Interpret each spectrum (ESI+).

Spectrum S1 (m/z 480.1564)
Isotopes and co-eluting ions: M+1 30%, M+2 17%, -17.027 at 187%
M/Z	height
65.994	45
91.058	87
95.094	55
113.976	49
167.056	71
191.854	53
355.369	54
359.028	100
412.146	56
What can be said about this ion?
Best ion formula, uncertain: C23H25F3N3O3S+. This scan alone may not settle the call. (p = 0.72). tR 1.2 min.

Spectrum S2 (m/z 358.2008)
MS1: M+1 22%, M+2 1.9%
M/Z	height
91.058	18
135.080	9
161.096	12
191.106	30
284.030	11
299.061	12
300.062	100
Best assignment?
Best ion formula, uncertain: C21H28NO4+. Much of the strong signal is not assigned to this ion. tR 1.3 min.

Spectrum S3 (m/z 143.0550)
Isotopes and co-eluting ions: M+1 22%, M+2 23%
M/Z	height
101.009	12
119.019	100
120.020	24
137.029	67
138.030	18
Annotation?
Reads as magnesium adduct ion (MgC5H11O3+). (p = 0.75). tR 1.3 min.

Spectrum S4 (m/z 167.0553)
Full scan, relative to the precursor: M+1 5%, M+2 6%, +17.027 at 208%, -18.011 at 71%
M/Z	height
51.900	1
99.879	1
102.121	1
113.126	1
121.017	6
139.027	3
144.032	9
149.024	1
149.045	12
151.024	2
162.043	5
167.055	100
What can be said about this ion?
Tentatively Xylonic acid, O=C(O)C(O)C(O)C(O)CO (C5H10O6, [M+H]+). tR 1.3 min.

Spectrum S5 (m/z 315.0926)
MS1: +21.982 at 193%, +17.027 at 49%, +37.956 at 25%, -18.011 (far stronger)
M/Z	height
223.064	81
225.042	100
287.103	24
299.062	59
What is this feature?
Likely siloxane background ion. (p = 0.95). tR 1.3 min.

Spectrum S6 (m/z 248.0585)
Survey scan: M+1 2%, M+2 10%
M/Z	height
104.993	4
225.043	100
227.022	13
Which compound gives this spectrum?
Likely siloxane background ion. (p = 0.95). tR 1.3 min.

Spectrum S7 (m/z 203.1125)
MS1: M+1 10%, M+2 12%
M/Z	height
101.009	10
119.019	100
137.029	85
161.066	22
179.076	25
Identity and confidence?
Reads as magnesium adduct ion (MgC8H19O4+). (p = 0.80). tR 1.2 min.

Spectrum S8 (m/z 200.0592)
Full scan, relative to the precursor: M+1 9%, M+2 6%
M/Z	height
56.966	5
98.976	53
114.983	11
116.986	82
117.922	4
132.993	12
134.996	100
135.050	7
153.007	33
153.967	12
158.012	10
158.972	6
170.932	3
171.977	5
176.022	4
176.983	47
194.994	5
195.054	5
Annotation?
Reads as calcium adduct ion (CaC8H13N2Na+). (p = 0.68). tR 1.3 min.

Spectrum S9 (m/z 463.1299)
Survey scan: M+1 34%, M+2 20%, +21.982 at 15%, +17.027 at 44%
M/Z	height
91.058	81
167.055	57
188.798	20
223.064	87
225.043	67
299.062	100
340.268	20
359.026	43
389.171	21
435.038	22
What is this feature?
Best ion formula, uncertain: C23H22F3N2O3S+. (p = 0.90). tR 1.3 min.

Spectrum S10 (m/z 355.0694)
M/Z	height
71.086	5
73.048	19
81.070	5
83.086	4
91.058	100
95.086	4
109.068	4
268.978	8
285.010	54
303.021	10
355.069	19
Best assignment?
Likely siloxane background ion. (p = 0.95). tR 1.3 min.

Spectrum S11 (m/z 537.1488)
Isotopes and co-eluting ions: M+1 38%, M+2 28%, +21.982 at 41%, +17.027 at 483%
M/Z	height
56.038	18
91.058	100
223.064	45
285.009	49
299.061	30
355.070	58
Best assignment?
Likely siloxane background ion. (p = 0.95). tR 1.2 min.

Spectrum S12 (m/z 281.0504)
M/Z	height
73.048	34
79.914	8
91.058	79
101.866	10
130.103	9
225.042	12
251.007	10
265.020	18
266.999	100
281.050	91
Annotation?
Likely siloxane background ion. (p = 0.95). tR 1.2 min.

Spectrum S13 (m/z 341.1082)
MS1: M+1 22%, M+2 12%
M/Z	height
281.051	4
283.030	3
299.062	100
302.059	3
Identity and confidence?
Likely siloxane background ion. (p = 0.95). tR 1.3 min.

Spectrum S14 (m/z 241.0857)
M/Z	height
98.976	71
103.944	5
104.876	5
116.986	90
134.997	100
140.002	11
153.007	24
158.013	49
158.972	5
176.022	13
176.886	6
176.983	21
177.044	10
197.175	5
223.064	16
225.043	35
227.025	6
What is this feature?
Reads as calcium adduct ion (CaC9H17N2O3+). (p = 0.76) The spectrum may be mixed. tR 1.3 min.

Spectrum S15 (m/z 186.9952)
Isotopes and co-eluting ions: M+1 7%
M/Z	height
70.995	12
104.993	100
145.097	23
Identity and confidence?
Best ion formula, uncertain: C10H4O2P+. May be an in-source fragment. Much of the strong signal is not assigned to this ion. tR 1.3 min.

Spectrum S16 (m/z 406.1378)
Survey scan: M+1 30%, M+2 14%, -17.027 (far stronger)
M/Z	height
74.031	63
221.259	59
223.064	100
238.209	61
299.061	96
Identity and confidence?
Likely siloxane background ion. This scan alone may not settle the call. (p = 0.93). tR 1.4 min.

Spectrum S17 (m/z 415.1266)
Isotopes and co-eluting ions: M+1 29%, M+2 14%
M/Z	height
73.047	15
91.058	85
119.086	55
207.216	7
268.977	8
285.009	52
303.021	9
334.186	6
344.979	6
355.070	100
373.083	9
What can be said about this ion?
Likely siloxane background ion. (p = 0.95). tR 1.2 min.

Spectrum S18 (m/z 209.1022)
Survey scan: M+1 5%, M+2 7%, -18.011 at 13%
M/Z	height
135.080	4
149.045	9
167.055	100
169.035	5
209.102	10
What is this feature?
Best ion formula, uncertain: C8H17O6+. (p = 0.56). tR 1.3 min.
Chance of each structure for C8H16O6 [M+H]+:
- 19% propan-2-yl (2S,3R,4R)-2,3,4,5-tetrahydroxypentanoate, CC(C)OC(=O)C(O)C(O)C(O)CO
- 81% something else

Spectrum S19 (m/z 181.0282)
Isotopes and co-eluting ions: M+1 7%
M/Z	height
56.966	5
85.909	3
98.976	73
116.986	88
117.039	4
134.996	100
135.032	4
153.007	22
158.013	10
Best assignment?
Reads as calcium adduct ion (CaC6H9N2O2+). (p = 0.89). tR 1.2 min.

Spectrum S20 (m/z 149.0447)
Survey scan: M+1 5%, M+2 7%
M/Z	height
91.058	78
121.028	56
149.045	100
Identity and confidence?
The ion is C5H9O5+. Another ion of the same compound would help confirm this. tR 1.3 min.

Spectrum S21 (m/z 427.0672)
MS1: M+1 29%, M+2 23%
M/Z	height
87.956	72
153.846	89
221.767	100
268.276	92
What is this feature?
Likely inorganic or metal-containing ion. (p = 0.65). tR 1.2 min.

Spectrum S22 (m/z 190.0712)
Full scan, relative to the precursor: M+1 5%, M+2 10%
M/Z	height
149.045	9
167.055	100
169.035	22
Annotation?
Likely siloxane background ion. (p = 0.95). tR 1.4 min.

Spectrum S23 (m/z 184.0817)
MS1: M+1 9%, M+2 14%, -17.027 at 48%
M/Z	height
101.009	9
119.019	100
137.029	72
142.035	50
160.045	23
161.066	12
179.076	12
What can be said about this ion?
Reads as magnesium adduct ion (MgC7H14NO3+). (p = 0.67). tR 1.3 min.

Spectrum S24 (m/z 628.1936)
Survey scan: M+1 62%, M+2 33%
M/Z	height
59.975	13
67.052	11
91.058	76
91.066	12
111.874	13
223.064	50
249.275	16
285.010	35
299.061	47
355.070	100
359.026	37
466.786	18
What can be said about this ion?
Likely siloxane background ion. (p = 0.95). tR 1.2 min.

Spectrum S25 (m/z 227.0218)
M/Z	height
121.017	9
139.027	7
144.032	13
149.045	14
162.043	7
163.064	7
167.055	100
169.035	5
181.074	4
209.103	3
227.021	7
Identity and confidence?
Likely siloxane background ion. (p = 0.95). tR 1.3 min.

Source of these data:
Organism or sample type: Homo sapiens
MS platform: Thermo Scientific Q Exactive Orbitrap
Treatment: intracerebroventricular transplantation of allogeneic neural stem cells
Clinical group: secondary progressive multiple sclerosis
Time: run-in end (before transplantation)
Material: cerebrospinal fluid
Method: lipidomics positive mode
Sample: time group: REND
Data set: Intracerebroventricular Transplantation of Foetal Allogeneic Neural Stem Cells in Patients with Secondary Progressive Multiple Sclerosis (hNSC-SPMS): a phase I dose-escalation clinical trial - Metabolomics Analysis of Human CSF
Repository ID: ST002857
